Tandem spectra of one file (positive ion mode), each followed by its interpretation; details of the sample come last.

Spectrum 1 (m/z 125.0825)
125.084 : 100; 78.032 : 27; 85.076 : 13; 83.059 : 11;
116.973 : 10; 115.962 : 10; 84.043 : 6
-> Tentative composition C5H9N4+. A better scan would help confirm this. Observed at 10.4 min.

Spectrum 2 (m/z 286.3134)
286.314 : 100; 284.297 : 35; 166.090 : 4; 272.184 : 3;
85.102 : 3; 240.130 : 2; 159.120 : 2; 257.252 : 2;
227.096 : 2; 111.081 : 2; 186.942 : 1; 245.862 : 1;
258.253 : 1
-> Tentative composition C18H40NO+. A better scan would help confirm this. Observed at 10.4 min.

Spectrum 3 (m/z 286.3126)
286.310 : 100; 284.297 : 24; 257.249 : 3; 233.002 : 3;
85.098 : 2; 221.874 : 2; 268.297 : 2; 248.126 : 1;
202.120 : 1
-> Composition C18H40NO+; not identified further. A better scan would help confirm this. Observed at 10.5 min.

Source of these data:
Instrument: maXis
Run details: run type: blank; method: reverse phase C18, ESI positive, maXis Impact HD
Study: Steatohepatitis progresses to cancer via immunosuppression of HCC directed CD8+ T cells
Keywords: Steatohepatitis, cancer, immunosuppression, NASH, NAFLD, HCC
